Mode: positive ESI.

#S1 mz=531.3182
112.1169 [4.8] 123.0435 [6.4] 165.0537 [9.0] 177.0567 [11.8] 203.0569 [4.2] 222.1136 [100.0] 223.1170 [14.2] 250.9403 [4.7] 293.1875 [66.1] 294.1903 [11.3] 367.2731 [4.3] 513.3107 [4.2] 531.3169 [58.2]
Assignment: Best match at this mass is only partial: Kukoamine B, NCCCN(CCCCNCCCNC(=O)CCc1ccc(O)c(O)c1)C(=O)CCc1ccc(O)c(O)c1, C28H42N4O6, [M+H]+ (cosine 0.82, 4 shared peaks). Eluted at 2.1 min.

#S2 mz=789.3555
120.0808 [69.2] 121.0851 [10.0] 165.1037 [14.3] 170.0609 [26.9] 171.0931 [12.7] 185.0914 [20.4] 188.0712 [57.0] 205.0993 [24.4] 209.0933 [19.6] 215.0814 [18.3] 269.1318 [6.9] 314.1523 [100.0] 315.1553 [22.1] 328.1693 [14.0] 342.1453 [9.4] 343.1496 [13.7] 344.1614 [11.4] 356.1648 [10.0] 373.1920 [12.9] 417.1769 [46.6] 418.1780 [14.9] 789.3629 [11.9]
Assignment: Fragments with one fitting formula: 171.0931 C11H11N2+, 165.1037 C9H13N2O+, 120.0808 C8H10N+. Often a marker: 120.0808 (phenylalanine immonium); isomers are possible. Eluted at 4.2 min.

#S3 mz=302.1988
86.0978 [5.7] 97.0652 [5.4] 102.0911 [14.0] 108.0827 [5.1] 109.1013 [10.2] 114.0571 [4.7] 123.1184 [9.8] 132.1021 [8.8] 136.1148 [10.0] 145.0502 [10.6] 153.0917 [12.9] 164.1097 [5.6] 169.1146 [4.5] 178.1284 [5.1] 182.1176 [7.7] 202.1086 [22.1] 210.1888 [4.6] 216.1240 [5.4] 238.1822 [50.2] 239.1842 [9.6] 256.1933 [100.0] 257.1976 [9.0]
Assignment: Likely formula C15H27NO5 ([M+H]+, ion C15H28NO5+). Likely class: Carboxylic acids and derivatives. Eluted at 3.6 min.
Peaks:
86.0978: C5H12N+
97.0652: C6H9O+
109.1013: C8H13+
123.1184: C9H15+
132.1021: C6H14NO2+
145.0502: C6H9O4+
153.0917: C9H13O2+
202.1086: C9H16NO4+
216.1240: C10H18NO4+
238.1822: C14H24NO2+
256.1933: C14H26NO3+

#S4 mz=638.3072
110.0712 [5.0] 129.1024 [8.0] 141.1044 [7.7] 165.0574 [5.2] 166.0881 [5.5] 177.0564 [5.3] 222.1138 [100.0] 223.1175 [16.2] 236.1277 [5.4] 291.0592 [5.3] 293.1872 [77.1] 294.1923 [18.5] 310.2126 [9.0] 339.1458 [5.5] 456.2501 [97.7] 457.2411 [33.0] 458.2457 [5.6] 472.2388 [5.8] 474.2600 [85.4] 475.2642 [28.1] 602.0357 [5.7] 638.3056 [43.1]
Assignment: Tentatively O=C(CCc1ccc(O)c(O)c1)NCCCCN(CCCNC(=O)CCc1ccc(O)c(O)c1)C(=O)CCc1ccc(O)c(O)c1 (C34H43N3O9, [M+H]+). Likely class: Phenols. Eluted at 4.1 min.
Structure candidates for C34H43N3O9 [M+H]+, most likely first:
O=C(CCc1ccc(O)c(O)c1)NCCCCN(CCCNC(=O)CCc1ccc(O)c(O)c1)C(=O)CCc1ccc(O)c(O)c1 (57%)
other (43%)
Peaks:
110.0712: C5H8N3+
129.1024: C6H13N2O+
166.0881: C9H12NO2+
177.0564: C10H9O3+
222.1138: C12H16NO3+
293.1872: C16H25N2O3+
339.1458: C17H23O7+
456.2501: C22H36N2O8+•
457.2411: C30H33O4+
638.3056: C34H44N3O9+ (precursor)

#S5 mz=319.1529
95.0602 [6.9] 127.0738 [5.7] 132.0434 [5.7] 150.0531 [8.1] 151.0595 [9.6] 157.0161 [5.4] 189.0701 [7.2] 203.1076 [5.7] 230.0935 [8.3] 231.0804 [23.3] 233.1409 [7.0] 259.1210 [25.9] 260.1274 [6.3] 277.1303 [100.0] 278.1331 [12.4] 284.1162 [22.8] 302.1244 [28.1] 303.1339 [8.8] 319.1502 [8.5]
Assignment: Tentative composition C14H19N6O3+. Eluted at 2.2 min.
Peaks:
95.0602: C5H7N2+
230.0935: C12H12N3O2+
233.1409: C12H17N4O+
259.1210: C13H15N4O2+
277.1303: C13H17N4O3+
284.1162: C14H14N5O2+
319.1502: C14H19N6O3+ (precursor)

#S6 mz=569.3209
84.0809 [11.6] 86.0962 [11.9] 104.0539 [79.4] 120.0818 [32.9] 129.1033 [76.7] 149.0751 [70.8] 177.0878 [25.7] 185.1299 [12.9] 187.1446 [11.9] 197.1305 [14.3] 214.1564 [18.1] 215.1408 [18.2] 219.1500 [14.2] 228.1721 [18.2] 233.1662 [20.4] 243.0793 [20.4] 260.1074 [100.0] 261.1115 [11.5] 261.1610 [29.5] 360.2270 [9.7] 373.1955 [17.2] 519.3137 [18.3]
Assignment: Fragments with one fitting formula: 129.1033 C6H13N2O+, 120.0818 C8H10N+, 86.0962 C5H12N+, 84.0809 C5H10N+. Often a marker: 120.0818 (phenylalanine immonium); isomers are possible. Eluted at 4.1 min.

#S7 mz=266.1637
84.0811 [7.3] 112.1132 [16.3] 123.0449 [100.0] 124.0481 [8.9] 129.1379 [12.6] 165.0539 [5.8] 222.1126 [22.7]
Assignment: Fragments with one fitting formula: 112.1132 C7H14N+, 84.0811 C5H10N+. Eluted at 2.1 min.

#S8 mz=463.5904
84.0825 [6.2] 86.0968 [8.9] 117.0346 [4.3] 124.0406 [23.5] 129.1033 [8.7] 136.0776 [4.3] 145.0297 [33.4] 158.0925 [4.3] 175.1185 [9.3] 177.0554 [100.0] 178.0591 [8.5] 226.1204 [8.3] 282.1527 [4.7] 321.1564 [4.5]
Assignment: Fragments with one fitting formula: 129.1033 C6H13N2O+, 124.0406 C6H6NO2+, 86.0968 C5H12N+. Eluted at 3.3 min.

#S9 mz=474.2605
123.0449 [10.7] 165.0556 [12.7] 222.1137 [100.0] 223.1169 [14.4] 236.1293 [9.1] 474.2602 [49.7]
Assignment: [M+H]+ of C25H35N3O6, probably Di-dihydrocaffeoyl spermidine, O=C(CCc1ccc(O)c(O)c1)NCCCCNCCCNC(=O)CCc1ccc(O)c(O)c1. Likely class: Phenols. Eluted at 3.2 min.
Structure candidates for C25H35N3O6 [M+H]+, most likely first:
Di-dihydrocaffeoyl spermidine, O=C(CCc1ccc(O)c(O)c1)NCCCCNCCCNC(=O)CCc1ccc(O)c(O)c1 (81%)
NCCCCN(CCCNC(=O)CCc1ccc(O)c(O)c1)C(=O)CCc1ccc(O)c(O)c1 (6%)
NCCCNCCCCN(C(=O)CCc1ccc(O)c(O)c1)C(=O)CCc1ccc(O)c(O)c1 (3%)
NCCCN(CCCCNC(=O)CCc1ccc(O)c(O)c1)C(=O)CCc1ccc(O)c(O)c1 (3%)
other (7%)
Peaks:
165.0556: C9H9O3+
222.1137: C12H16NO3+
236.1293: C13H18NO3+
474.2602: C25H36N3O6+ (precursor)

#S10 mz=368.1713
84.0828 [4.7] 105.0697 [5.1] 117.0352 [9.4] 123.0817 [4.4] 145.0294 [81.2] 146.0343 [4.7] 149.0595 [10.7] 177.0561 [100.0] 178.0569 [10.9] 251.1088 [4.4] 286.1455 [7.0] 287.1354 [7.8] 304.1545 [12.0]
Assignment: Tentative composition C18H26NO7+. Eluted at 3.6 min.
Peaks:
105.0697: C8H9+
117.0352: C8H5O+
123.0817: C8H11O+
145.0294: C9H5O2+
177.0561: C10H9O3+
251.1088: C17H15O2+
286.1455: C17H20NO3+

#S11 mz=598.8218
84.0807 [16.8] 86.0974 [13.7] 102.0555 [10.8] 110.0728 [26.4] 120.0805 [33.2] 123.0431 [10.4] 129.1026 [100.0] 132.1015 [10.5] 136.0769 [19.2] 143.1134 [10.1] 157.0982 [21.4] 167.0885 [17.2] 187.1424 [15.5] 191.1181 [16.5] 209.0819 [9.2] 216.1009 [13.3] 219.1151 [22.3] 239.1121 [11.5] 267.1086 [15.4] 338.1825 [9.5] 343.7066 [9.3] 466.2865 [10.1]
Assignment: Fragments with one fitting formula: 136.0769 C8H10NO+, 102.0555 C4H8NO2+, 86.0974 C5H12N+, 84.0807 C5H10N+. Often a marker: 136.0769 (tyrosine immonium), 84.0807 (lysine or pipecolate immonium); isomers are possible. Eluted at 4.2 min.

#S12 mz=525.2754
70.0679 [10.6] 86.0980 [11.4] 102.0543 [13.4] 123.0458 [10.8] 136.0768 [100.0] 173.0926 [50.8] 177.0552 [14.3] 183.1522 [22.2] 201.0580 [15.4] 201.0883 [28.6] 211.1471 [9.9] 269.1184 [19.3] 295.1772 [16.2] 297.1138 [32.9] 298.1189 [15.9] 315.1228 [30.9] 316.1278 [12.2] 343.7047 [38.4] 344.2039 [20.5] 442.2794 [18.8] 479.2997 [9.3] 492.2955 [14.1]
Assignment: Fragments with one fitting formula: 173.0926 C7H13N2O3+, 136.0768 C8H10NO+, 86.0980 C5H12N+. Often a marker: 136.0768 (tyrosine immonium); isomers are possible. Eluted at 4.0 min.

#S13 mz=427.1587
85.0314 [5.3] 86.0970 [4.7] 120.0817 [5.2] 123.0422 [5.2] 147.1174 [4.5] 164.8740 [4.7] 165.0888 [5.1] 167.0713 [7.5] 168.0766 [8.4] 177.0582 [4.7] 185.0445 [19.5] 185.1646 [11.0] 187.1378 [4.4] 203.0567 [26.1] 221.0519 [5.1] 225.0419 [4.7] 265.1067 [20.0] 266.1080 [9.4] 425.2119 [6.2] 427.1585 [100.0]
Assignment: Neutral losses: C6H10O5 to 265.1067. Fragments with one fitting formula: 147.1174 C11H15+, 120.0817 C8H10N+, 86.0970 C5H12N+. Often a marker: 120.0817 (phenylalanine immonium), 86.0970 (leucine or isoleucine immonium); isomers are possible. Eluted at 3.7 min.

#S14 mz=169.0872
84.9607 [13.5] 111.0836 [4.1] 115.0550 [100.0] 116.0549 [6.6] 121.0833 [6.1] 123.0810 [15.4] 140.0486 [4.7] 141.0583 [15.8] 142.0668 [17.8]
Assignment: Tentative composition C9H13O3+. Possibly formed in the source. Eluted at 1.1 min.
Peaks:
115.0550: C9H7+
123.0810: C8H11O+

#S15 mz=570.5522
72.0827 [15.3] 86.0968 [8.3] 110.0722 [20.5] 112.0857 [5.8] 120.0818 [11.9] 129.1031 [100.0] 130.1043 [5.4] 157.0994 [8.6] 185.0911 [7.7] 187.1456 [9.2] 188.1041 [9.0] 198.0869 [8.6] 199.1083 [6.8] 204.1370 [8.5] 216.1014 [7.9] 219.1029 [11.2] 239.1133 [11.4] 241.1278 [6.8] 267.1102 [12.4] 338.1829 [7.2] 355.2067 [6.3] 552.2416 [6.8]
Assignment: Fragments with one fitting formula: 120.0818 C8H10N+, 86.0968 C5H12N+. Eluted at 3.9 min.

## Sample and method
Organism listed for the study: Homo sapiens
Mass spectrometer: maXis
Study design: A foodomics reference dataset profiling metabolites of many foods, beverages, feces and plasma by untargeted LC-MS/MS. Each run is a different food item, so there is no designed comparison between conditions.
Material: potatoes
Extract: ethanol
Method: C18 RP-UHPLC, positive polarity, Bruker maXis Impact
Project: CIAO C18-LC-MS/MS Positive Polarity
Keywords: fecal, plasma, food
MassIVE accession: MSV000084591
